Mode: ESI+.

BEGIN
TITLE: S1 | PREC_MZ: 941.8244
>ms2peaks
59.0651 4 | 600.5224 7 "C35H70NO6+" | 856.7308 39 "C53H96N2O6+•" | 856.7596 12 "C58H98NO3+ (loss of CH11NO3)" | 881.7491 34 "C56H99NO6+•" |
941.8239 100 "C59H109N2O6+ precursor"
END
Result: Ion formula probably C59H109N2O6+. Another ion of the same compound would help confirm this. Confidence 0.72. Observed at 631 s.

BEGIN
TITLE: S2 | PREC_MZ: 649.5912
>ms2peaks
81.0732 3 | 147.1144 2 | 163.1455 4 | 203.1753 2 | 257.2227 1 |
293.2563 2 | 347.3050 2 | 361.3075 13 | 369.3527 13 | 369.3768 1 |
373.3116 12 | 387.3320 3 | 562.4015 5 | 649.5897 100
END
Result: The ion is C45H77O2+. A better scan would help confirm this. Observed at 643 s.

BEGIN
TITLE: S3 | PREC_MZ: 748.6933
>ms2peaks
55.0548 2 "C4H7+" | 83.0857 3 "C6H11+" | 100.1129 30 | 125.1305 1 | 135.1165 3 "C10H15+" |
175.1555 1 | 184.0709 1 | 319.1951 18 | 320.1998 8 | 369.3460 3 |
369.3585 5 | 370.3580 17 "C27H46+•" | 380.2140 2 | 748.6938 100 "C51H90NO2+ precursor"
END
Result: Ion formula probably C51H90NO2+. Confidence 0.43. Observed at 644 s.

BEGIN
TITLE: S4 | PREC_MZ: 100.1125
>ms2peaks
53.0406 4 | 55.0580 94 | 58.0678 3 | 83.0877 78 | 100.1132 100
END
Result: Ion formula probably C6H14N+. A better scan would help confirm this. Observed at 673 s.

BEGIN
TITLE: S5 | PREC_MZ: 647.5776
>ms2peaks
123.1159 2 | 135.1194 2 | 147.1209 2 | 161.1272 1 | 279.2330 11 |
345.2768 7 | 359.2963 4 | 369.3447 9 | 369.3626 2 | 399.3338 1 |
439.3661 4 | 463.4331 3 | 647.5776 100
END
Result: Likely formula C45H74O2 ([M+H]+, ion C45H75O2+). Observed at 553 s.

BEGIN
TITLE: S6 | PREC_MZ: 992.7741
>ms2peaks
116.1422 1 | 211.1481 2 "C16H19+" | 595.4908 7 | 600.4952 6 | 647.4871 2 "C46H63O2+" |
647.5110 6 | 671.4860 2 | 874.7147 4 | 932.5297 3 | 992.7664 100 "C65H102NO6+ precursor"
END
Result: Ion formula probably C65H102NO6+. A better scan would help confirm this. Confidence 0.71. Observed at 591 s.

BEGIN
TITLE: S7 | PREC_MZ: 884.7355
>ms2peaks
88.1123 1 | 184.0748 2 | 573.4849 12 | 575.5046 20 "C37H67O4+" | 577.5164 2 |
597.4818 1 | 599.5018 3 "C39H67O4+" | 600.5004 2 "C38H66NO4+" | 601.5192 1 "C39H69O4+" | 625.5187 2 "C41H69O4+" |
849.6877 2 | 866.7775 1 | 867.7050 7 "C55H95O7+ (loss of NH3)" | 884.7483 100
END
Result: Ion formula probably C55H98NO7+. Observed at 575 s.

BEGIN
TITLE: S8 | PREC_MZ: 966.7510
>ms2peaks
621.4852 100 "C41H65O4+" | 621.5025 20 "C45H65O+" | 695.4966 31 | 821.6705 56 | 897.6868 82 "C58H91NO6+•" |
906.6428 47 | 931.7825 48
END
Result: Ion formula probably C63H100NO6+. Confidence 0.76. Observed at 585 s.

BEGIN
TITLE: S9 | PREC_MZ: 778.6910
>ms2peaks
221.0465 6 | 473.3300 7 | 479.4114 9 "C30H55O4+" | 481.4281 14 "C30H57O4+" | 505.4283 8 "C32H57O4+" |
519.4413 5 "C33H59O4+" | 521.4518 5 | 533.4578 5 "C34H61O4+" | 561.4879 5 "C36H65O4+" | 575.5067 6 "C37H67O4+" |
577.5131 5 | 589.5200 4 "C38H69O4+ (loss of C10H23NO2)" | 743.6235 24 | 778.6901 100 "C48H92NO6+ precursor"
END
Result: The ion is C48H92NO6+. Confidence 0.92. Observed at 584 s.

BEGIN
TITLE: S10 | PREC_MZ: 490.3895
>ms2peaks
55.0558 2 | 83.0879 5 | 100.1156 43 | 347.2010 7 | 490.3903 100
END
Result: Ion formula probably C30H52NO4+. Observed at 676 s.

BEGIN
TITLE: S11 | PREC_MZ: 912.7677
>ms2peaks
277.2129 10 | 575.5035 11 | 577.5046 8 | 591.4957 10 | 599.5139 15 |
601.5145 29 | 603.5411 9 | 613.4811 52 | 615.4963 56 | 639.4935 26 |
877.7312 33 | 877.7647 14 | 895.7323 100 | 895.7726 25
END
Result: The ion is C57H102NO7+. Observed at 557 s.

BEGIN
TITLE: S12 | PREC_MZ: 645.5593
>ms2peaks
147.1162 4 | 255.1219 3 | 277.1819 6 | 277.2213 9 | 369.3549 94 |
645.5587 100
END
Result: The ion is C45H73O2+. A better scan would help confirm this. Observed at 545 s.

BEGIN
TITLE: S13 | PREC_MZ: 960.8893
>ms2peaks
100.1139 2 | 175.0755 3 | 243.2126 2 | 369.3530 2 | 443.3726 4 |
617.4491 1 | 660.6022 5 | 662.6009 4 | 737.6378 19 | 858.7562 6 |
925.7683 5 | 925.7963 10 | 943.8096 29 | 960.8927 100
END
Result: Ion formula probably C61H118NO6+. A better scan would help confirm this. Observed at 652 s.

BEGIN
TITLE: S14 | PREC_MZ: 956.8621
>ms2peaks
83.0866 1 "C6H11+" | 100.1123 11 | 576.5148 1 | 578.5248 1 | 602.5208 1 |
953.7915 1 | 956.8642 100 "C61H114NO6+ precursor"
END
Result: Ion formula probably C61H114NO6+. A better scan would help confirm this. Confidence 0.71. Observed at 623 s.

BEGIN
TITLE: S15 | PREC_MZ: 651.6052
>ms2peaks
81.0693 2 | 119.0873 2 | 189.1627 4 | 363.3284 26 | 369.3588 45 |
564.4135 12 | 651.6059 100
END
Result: Tentative formulas, best first: C40H79N2O4+ (65% of fragment height). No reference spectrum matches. Observed at 659 s.

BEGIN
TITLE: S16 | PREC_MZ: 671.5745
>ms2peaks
147.1134 2 | 303.2379 4 | 369.3527 44 "C27H45+" | 636.6083 8 | 671.5771 100 "C47H75O2+ precursor"
END
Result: Likely the lipid CE 20:5 (C47H74O2, [M+H]+). Confidence 0.72. Observed at 556 s.

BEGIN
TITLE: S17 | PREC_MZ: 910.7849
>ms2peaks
563.5024 6 "C36H67O4+" | 565.5208 3 "C36H69O4+" | 589.5133 14 | 591.5336 8 "C38H71O4+" | 601.5181 1 "C39H69O4+" |
611.4932 4 "C39H65NO4+•" | 613.5259 2 | 623.5055 5 "C41H67O4+" | 625.5200 3 "C41H69O4+" | 630.6237 2 |
637.5131 2 | 828.7106 12 "C52H94NO6+ (loss of C6H10)" | 893.7581 6 "C58H101O6+ (loss of NH3)" | 910.7827 100 "C58H104NO6+ precursor"
END
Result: The ion is C58H104NO6+. Confidence 0.99. Observed at 618 s.

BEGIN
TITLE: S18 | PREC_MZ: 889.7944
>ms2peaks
575.5044 24 "C37H67O4+" | 577.5183 25 | 589.5091 14 "C37H67NO4+•" | 590.5223 10 | 590.5435 2 |
591.5141 3 "C36H67N2O4+" | 591.5455 4 "C37H71N2O3+" | 592.5430 14 | 601.5227 33 "C39H69O4+" | 602.5160 12 "C38H68NO4+" |
603.5353 3 | 872.7681 5 "C55H102NO6+ (loss of NH3)" | 874.7844 7 | 889.7985 100 "C55H105N2O6+ precursor"
END
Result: Ion formula probably C55H105N2O6+. Another ion of the same compound would help confirm this. Confidence 0.72. Observed at 623 s.

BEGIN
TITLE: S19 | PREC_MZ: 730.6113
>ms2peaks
184.0784 4 | 369.3540 100 "C27H45+" | 730.6006 64
END
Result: A weak lead: CE 22:6;O, C49H76O3, [M+NH4]+. A better scan would help confirm this. Confidence 0.69. Observed at 551 s.

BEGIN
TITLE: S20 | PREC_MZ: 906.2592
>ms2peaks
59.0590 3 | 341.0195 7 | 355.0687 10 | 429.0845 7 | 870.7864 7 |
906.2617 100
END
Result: Reads as siloxane background ion. A better scan would help confirm this. Confidence 0.93. Observed at 564 s.

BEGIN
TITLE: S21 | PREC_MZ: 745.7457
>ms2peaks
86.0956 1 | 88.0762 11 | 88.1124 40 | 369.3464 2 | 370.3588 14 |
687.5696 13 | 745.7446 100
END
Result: Fragments with one fitting formula: 88.1124 C5H14N+, 88.0762 C4H10NO+. No confident formula. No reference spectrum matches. Observed at 553 s.

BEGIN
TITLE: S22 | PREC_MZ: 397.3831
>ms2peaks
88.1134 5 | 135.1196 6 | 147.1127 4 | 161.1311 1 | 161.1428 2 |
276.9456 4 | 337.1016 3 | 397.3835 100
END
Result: Ion formula probably C29H49+. Observed at 675 s.

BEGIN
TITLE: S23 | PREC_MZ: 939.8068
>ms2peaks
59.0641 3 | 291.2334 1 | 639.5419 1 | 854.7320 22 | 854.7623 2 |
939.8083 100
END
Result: Ion formula probably C59H107N2O6+. Another ion of the same compound would help confirm this. Observed at 618 s.

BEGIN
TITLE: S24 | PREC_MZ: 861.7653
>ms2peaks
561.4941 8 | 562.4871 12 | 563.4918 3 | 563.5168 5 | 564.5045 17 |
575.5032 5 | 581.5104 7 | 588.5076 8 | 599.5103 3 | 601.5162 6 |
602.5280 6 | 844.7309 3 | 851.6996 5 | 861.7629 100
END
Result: No confident formula. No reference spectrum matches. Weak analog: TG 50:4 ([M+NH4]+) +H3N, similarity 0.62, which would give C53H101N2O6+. Observed at 609 s.

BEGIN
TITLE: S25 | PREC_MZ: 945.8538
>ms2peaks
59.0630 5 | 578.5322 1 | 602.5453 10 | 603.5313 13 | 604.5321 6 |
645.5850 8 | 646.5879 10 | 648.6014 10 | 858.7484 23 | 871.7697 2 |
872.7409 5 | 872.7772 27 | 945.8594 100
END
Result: Ion formula probably C59H113N2O6+. Another ion of the same compound would help confirm this. Observed at 651 s.

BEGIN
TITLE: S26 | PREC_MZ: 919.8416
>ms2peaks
592.5480 6 | 603.5448 6 "C38H71N2O3+" | 603.5659 2 "C35H75N2O5+" | 604.5438 14 "C39H72O4+•" | 605.5471 9 "C34H73N2O6+" |
617.5568 2 | 619.5692 13 "C40H75O4+" | 620.5689 26 | 631.5720 7 | 632.5527 2 |
632.5776 10 "C41H76O4+•" | 646.5847 6 | 829.6755 3 | 919.8460 100 "C57H111N2O6+ precursor"
END
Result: The ion is C57H111N2O6+. Another ion of the same compound would help confirm this. Confidence 0.97. Observed at 651 s.

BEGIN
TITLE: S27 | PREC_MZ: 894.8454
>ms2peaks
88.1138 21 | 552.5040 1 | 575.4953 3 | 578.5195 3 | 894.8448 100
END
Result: Ion formula probably C56H112NO6+. A better scan would help confirm this. Observed at 633 s.

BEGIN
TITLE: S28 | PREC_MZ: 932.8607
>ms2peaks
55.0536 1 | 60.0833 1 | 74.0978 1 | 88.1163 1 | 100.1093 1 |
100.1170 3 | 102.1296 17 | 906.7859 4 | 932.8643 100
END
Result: Ion formula probably C59H114NO6+. A better scan would help confirm this. Observed at 623 s.

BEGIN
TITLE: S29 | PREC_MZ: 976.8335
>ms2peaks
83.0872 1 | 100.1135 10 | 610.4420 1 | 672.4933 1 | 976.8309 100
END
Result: Ion formula probably C63H110NO6+. Observed at 595 s.

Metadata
Study design: Rats selectively bred for low (LCR) or high (HCR) running capacity were sampled at rest or after 10 minutes of exercise. Mitochondria isolated from gastrocnemius muscle were profiled by lipidomics-style LC-MS. The design compares exercise versus rest and the two lines.
Method: positive mode
Run type: pooled QC
Title: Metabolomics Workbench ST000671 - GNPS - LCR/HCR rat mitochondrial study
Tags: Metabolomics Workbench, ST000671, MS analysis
